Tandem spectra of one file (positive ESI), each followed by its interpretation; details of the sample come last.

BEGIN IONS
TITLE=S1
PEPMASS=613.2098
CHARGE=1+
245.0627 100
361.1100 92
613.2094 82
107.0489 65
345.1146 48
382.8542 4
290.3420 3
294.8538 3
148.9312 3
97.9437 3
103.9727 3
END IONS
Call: Ion formula probably C26H38NaO15+. Retention 2.4 min.
Assigned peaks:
- 107.0489 C7H7O+
- 245.0627 C8H14NaO7+
- 345.1146 C13H22NaO9+
- 361.1100 C13H22NaO10+
- 613.2094 C26H38NaO15+ precursor

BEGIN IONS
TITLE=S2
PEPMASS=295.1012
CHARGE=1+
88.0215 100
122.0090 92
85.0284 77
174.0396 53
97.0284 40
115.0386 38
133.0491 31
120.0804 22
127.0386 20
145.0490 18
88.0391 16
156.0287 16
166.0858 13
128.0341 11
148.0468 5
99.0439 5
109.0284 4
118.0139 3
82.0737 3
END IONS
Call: Neutral losses: C6H10O5 to 133.0491, C6H12O6 to 115.0386. Fragments with one fitting formula: 128.0341 C5H6NO3+, 115.0386 C5H7O3+, 99.0439 C5H7O2+, 97.0284 C5H5O2+, 88.0391 C3H6NO2+, 85.0284 C4H5O2+. No formula scored well. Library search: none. Retention 2.0 min.

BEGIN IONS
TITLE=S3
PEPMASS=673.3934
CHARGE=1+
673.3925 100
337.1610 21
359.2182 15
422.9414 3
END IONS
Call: Ion formula probably C36H58NaO10+. A better scan would help confirm this. Retention 3.0 min.
Assigned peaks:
- 337.1610 C16H26NaO6+
- 359.2182 C20H32NaO4+
- 673.3925 C36H58NaO10+ precursor

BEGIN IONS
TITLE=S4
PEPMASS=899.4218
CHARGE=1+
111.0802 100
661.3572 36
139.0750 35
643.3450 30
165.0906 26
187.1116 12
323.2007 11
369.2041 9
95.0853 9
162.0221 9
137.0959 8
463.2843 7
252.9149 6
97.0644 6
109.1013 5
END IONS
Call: Fragments with one fitting formula: 137.0959 C9H13O+, 111.0802 C7H11O+, 109.1013 C8H13+, 95.0853 C7H11+. No formula scored well. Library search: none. Retention 2.7 min.

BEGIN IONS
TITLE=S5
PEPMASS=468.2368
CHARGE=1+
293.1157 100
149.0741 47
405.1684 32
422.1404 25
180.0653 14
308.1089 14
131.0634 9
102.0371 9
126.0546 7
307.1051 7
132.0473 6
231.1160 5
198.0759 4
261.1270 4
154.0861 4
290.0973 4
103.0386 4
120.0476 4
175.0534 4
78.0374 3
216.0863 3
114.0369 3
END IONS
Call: Tentative formulas, best first: C19H38N3O8S+ 0.50. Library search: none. Retention 2.0 min.

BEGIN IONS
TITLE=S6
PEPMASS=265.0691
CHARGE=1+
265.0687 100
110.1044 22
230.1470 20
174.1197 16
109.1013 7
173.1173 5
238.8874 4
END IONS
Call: Composition C12H10N4NaO2+; not identified further. Another ion of the same compound would help confirm this. Retention 2.7 min.

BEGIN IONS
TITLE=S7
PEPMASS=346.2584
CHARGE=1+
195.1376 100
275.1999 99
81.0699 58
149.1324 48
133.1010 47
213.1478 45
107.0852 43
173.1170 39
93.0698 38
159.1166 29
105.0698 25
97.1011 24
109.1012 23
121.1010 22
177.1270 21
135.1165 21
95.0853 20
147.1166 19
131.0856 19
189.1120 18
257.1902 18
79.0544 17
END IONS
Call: Ion C18H36NO5+, likely [M+NH4]+ of C18H32O5; structure open. Retention 3.6 min.
Assigned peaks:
- 79.0544 C6H7+
- 81.0699 C6H9+
- 93.0698 C7H9+
- 95.0853 C7H11+
- 97.1011 C7H13+
- 105.0698 C8H9+
- 107.0852 C8H11+
- 109.1012 C8H13+
- 121.1010 C9H13+
- 131.0856 C10H11+
- 133.1010 C10H13+
- 135.1165 C10H15+
- 147.1166 C11H15+
- 149.1324 C11H17+
- 159.1166 C12H15+
- 173.1170 C9H17O3+
- 177.1270 C12H17O+
- 189.1120 C9H17O4+
- 213.1478 C12H21O3+
- 257.1902 C18H25O+ (loss of H11NO4)
- 275.1999 C18H27O2+ (loss of H9NO3)

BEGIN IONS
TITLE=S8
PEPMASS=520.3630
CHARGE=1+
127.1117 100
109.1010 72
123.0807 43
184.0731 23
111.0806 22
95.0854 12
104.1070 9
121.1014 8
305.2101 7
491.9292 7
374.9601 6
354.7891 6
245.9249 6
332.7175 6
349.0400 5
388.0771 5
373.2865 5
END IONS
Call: Ion C30H50NO6+, likely [M+NH4]+ of C30H46O6; structure open. Retention 5.2 min.
Assigned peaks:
- 95.0854 C7H11+
- 109.1010 C8H13+
- 111.0806 C7H11O+
- 121.1014 C9H13+
- 123.0807 C8H11O+
- 127.1117 C8H15O+
- 184.0731 C9H12O4+•
- 305.2101 C19H29O3+

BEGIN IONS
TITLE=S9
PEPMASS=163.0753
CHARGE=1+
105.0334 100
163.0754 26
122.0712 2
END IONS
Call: Ion C10H11O2+, likely [M+H]+ of C10H10O2; structure open. Retention 5.3 min.
Assigned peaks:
- 105.0334 C7H5O+ (loss of C3H6O)
- 163.0754 C10H11O2+ precursor
Possible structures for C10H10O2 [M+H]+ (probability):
- Allyl benzoate, C=CCOC(=O)c1ccccc1 (17%)
- Benzoylacetone, CC(=O)CC(=O)c1ccccc1 (9%)
- something else (74%)

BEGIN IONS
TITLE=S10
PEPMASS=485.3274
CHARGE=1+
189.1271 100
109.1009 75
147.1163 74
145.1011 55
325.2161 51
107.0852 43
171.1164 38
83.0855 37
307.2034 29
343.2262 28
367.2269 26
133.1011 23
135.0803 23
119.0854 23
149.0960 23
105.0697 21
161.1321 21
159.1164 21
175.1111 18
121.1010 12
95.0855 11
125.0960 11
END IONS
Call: Ion C30H45O5+, likely [M+H]+ of C30H44O5; structure open. Likely class: Steroids and steroid derivatives. Retention 3.4 min.
Assigned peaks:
- 83.0855 C6H11+
- 95.0855 C7H11+
- 105.0697 C8H9+
- 107.0852 C8H11+
- 109.1009 C8H13+
- 119.0854 C9H11+
- 121.1010 C9H13+
- 125.0960 C8H13O+
- 133.1011 C10H13+
- 135.0803 C9H11O+
- 145.1011 C11H13+
- 147.1163 C11H15+
- 149.0960 C10H13O+
- 159.1164 C12H15+
- 161.1321 C12H17+
- 171.1164 C13H15+
- 175.1111 C12H15O+
- 189.1271 C13H17O+
- 325.2161 C22H29O2+
- 343.2262 C22H31O3+
- 367.2269 C24H31O3+
Possible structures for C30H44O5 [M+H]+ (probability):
- CC(C)=CC1CC(C)(O)C2C(CC3(C)C4CC=C5C(CC(O)C(=O)C5(C)C)C4(C)C(=O)CC23C)O1 (16%)
- CC1C(=O)CC(C(C)(C)O)OC2CC3(C)C4CC=C5C(CC(=O)CC5(C)C)C4(C)C(=O)CC3(C)C21 (10%)
- CC(C)=CC1COC2CC3(C)C4CC=C5C(CC(=O)C(O)C5(C)C)C4(C)C(=O)CC3(C)C2C1(C)O (7%)
- something else (67%)

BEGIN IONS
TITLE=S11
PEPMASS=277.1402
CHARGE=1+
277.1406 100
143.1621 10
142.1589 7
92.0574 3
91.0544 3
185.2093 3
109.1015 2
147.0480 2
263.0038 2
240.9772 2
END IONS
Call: Composition C14H22NaO4+; not identified further. Another ion of the same compound would help confirm this. Retention 4.2 min.

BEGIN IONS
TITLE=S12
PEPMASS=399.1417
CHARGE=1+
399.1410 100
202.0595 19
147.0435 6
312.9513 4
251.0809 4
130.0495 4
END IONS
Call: Ion formula probably C20H24NaO7+. Retention 2.5 min.
Assigned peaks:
- 147.0435 C9H7O2+
- 202.0595 C10H11NaO3+•
- 399.1410 C20H24NaO7+ precursor
Possible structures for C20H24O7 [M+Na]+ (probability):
- COc1cc(C(O)C(CO)Oc2ccc(C=CCO)cc2OC)ccc1O (25%)
- something else (75%)

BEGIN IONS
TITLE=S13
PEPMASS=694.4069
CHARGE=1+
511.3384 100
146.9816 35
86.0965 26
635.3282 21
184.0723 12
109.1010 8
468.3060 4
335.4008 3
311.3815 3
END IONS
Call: Fragments with one fitting formula: 109.1010 C8H13+, 86.0965 C5H12N+. No formula scored well. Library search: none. Retention 5.3 min.

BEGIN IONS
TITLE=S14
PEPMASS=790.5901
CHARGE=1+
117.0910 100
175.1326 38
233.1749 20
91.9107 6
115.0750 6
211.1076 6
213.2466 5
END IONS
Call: Likely CC(O)COC(C)COC(C)COC(C)COC(C)COC(C)COC(C)COC(C)COC(C)COC(C)COC(C)COC(C)COC(C)CO (C39H80O14, [M+NH4]+). Retention 5.1 min.
Assigned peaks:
- 115.0750 C6H11O2+
- 117.0910 C6H13O2+
- 175.1326 C9H19O3+
- 233.1749 C12H25O4+
Possible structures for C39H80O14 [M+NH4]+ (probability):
- CC(O)COC(C)COC(C)COC(C)COC(C)COC(C)COC(C)COC(C)COC(C)COC(C)COC(C)COC(C)COC(C)CO (74%)
- something else (26%)

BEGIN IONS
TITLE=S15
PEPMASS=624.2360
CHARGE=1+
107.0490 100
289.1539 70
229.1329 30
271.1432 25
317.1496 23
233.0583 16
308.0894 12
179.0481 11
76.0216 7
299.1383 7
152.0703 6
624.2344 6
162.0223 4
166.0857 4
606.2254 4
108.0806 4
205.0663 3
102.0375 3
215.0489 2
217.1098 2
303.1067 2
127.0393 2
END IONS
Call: Fragments with one fitting formula: 107.0490 C7H7O+. Tentative formulas, best first: C32H38N3O8S+ 0.23. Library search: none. Retention 2.5 min.

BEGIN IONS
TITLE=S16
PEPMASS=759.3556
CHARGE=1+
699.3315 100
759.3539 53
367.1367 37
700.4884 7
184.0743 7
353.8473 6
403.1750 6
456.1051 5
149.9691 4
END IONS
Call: Ion formula probably C38H56NaO14+. Likely class: Steroids and steroid derivatives. Retention 2.8 min.
Assigned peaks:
- 403.1750 C22H27O7+
- 699.3315 C36H52NaO12+ (loss of C2H4O2)
- 759.3539 C38H56NaO14+ precursor

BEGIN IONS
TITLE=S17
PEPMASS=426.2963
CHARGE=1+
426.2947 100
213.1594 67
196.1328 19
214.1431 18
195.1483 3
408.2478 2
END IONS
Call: Tentative formulas, best first: C22H40N3O5+ 0.65. If right, neutral C22H39N3O5, [M+H]+. Under C22H40N3O5+: fragments: 214.1431 C11H20NO3+, 213.1594 C11H21N2O2+, 196.1328 C11H18NO2+, 195.1483 C11H19N2O+. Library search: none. Retention 2.7 min.

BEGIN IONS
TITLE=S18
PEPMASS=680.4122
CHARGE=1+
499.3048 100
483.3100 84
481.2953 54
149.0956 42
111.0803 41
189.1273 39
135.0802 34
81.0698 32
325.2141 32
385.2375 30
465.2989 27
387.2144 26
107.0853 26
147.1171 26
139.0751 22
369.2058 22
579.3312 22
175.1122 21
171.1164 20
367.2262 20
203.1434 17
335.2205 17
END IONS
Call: Fragments with one fitting formula: 171.1164 C13H15+, 147.1171 C11H15+, 135.0802 C9H11O+, 111.0803 C7H11O+, 107.0853 C8H11+, 81.0698 C6H9+. Tentative formulas, best first: C38H59NNaO8+ 0.14. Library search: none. Retention 3.0 min.

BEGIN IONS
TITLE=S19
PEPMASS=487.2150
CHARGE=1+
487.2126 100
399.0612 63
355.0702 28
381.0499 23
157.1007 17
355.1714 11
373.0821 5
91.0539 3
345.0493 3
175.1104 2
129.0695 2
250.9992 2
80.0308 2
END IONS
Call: Ion formula probably C21H36NaO11+. Another ion of the same compound would help confirm this. Retention 2.5 min.

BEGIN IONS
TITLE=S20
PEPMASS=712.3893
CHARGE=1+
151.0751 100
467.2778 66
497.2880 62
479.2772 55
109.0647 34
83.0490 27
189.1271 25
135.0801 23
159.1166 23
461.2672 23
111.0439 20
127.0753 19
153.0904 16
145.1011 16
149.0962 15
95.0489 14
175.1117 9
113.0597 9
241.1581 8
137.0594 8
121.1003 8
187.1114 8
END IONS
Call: Ion C36H58NO13+, likely [M+NH4]+ of C36H54O13; structure open. A better scan would help confirm this. Retention 3.0 min.
Assigned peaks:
- 83.0490 C5H7O+
- 95.0489 C6H7O+
- 109.0647 C7H9O+
- 111.0439 C6H7O2+
- 113.0597 C6H9O2+
- 121.1003 C9H13+
- 127.0753 C7H11O2+
- 135.0801 C9H11O+
- 137.0594 C8H9O2+
- 145.1011 C11H13+
- 149.0962 C10H13O+
- 151.0751 C9H11O2+
- 153.0904 C9H13O2+
- 159.1166 C12H15+
- 175.1117 C12H15O+
- 187.1114 C13H15O+
- 189.1271 C13H17O+
- 241.1581 C17H21O+

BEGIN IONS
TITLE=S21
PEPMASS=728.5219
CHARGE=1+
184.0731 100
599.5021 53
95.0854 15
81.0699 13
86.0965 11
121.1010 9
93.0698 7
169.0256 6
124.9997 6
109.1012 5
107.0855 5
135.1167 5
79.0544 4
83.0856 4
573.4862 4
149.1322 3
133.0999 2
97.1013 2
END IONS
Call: Ion formula probably C40H75NO8P+. Retention 5.2 min.
Assigned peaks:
- 79.0544 C6H7+
- 81.0699 C6H9+
- 83.0856 C6H11+
- 86.0965 C5H12N+
- 93.0698 C7H9+
- 95.0854 C7H11+
- 107.0855 C8H11+
- 109.1012 C8H13+
- 121.1010 C9H13+
- 124.9997 C2H6O4P+
- 135.1167 C10H15+
- 169.0256 C4H10O5P+
- 184.0731 C5H15NO4P+
- 599.5021 C39H67O4+

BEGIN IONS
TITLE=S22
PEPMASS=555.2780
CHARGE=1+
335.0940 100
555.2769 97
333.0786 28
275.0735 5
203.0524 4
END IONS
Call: Ion C26H44NaO11+, likely [M+Na]+ of C26H44O11; structure open. Retention 3.1 min.
Assigned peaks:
- 275.0735 C9H16NaO8+
- 333.0786 C11H18NaO10+
- 335.0940 C11H20NaO10+
- 555.2769 C26H44NaO11+ precursor

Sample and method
Organism: Cucumis melo and Bacillus subtilis
Instrument: Q Exactive
Preparation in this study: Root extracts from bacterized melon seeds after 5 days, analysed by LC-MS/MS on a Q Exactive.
Time: 5 days
Material: seed root
Setting: root position: inicio
Genotype: bmyA fen double knockout
Strain: FZB42
Title: Bacterized roots 3
